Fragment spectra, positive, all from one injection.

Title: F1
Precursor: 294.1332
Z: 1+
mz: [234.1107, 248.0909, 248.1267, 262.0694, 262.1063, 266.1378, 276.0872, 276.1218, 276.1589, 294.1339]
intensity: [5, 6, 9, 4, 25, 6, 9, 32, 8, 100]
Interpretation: Likely formula C15H19NO5 ([M+H]+, ion C15H20NO5+). It comes off at 202 s.
Peak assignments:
- 234.1107 C13H16NO3+ (loss of C2H4O2)
- 248.0909 C13H14NO4+ (loss of C2H6O)
- 248.1267 C14H18NO3+ (loss of CH2O2)
- 262.1063 C14H16NO4+ (loss of CH4O)
- 266.1378 C14H20NO4+ (loss of CO)
- 276.1218 C15H18NO4+ (loss of H2O)
- 294.1339 precursor

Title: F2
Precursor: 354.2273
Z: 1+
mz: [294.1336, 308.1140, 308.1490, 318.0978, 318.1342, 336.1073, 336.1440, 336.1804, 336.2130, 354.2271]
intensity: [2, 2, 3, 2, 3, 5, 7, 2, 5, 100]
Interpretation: Tentative composition C19H32NO5+. This spectrum alone may not be enough to confirm it. It comes off at 200 s.

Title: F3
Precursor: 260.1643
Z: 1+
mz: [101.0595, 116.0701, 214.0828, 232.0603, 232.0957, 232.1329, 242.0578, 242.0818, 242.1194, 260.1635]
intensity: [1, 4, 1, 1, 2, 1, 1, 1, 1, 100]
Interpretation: Neutral losses: C2H4 to 232.1329. Fragments with one fitting formula: 116.0701 C5H10NO2+, 101.0595 C5H9O2+. No formula scored well. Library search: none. It comes off at 162 s.

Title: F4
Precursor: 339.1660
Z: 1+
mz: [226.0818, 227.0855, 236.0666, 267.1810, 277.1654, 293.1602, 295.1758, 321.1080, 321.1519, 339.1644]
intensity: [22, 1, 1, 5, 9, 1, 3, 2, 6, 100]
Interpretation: Tentative composition C15H23N4O5+. This spectrum alone may not be enough to confirm it. It comes off at 134 s.
Peak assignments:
- 226.0818 C9H12N3O4+ (loss of C6H11NO)
- 236.0666 C10H10N3O4+ (loss of C5H13NO)
- 267.1810 C13H23N4O2+ (loss of C2O3)
- 277.1654 C14H21N4O2+ (loss of CH2O3)
- 293.1602 C14H21N4O3+ (loss of CH2O2)
- 295.1758 C14H23N4O3+ (loss of CO2)
- 339.1644 precursor

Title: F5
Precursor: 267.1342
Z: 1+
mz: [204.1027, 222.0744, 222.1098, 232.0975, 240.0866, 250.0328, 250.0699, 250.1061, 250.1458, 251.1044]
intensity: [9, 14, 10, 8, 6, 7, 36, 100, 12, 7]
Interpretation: Tentative composition C13H19N2O4+. This ion alone may not settle the call. It comes off at 84 s.
Peak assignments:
- 222.0744 C11H12NO4+ (loss of C2H7N)
- 250.1061 C13H16NO4+ (loss of NH3)

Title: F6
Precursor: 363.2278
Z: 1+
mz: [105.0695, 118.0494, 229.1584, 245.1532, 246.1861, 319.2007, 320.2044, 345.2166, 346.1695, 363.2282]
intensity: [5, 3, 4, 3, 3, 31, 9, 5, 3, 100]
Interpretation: Tentative composition C20H31N2O4+. It comes off at 213 s.
Peak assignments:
- 105.0695 C8H9+
- 118.0494 C4H8NO3+
- 229.1584 C16H21O+ (loss of C4H10N2O3)
- 245.1532 C16H21O2+ (loss of C4H10N2O2)
- 319.2007 C18H27N2O3+ (loss of C2H4O)
- 345.2166 C20H29N2O3+ (loss of H2O)
- 363.2282 precursor

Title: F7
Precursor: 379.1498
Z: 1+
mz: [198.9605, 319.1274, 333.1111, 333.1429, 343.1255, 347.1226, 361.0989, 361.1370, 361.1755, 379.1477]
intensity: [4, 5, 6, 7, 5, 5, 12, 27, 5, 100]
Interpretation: Tentative composition C18H23N2O7+. It comes off at 148 s.
Structure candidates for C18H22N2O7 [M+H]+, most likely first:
- COC1=C(C)C(=O)C2=C(C1=O)C(CO)N1C(=O)C3CC(C(O)O)C(N3)C1C2: 0.12
- none of these: 0.88
Peak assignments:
- 319.1274 C16H19N2O5+ (loss of C2H4O2)
- 333.1429 C17H21N2O5+ (loss of CH2O2)
- 347.1226 C17H19N2O6+ (loss of CH4O)
- 361.1370 C18H21N2O6+ (loss of H2O)
- 379.1477 precursor

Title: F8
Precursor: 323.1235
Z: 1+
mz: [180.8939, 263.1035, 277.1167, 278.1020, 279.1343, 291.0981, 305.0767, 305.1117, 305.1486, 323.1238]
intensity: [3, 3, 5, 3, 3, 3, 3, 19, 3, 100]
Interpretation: Tentative composition C15H19N2O6+. This spectrum alone may not be enough to confirm it. It comes off at 42 s.
Peak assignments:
- 277.1167 C14H17N2O4+ (loss of CH2O2)
- 278.1020 C14H16NO5+ (loss of CH3NO)
- 305.1117 C15H17N2O5+ (loss of H2O)
- 323.1238 precursor

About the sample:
Source given for the study: environmental samples
MS platform: LTQ Orbitrap Elite
Preparation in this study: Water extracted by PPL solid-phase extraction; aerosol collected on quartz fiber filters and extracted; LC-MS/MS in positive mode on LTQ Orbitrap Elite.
Sample: latitude and longitude as deposited: 32.58 N, 117.13 W; site: Imperial Beach; material: seawater or river water; method: LC-MS/MS positive mode, LTQ Orbitrap Elite; extract: PPL solid-phase extraction; setting: surf zone
Project: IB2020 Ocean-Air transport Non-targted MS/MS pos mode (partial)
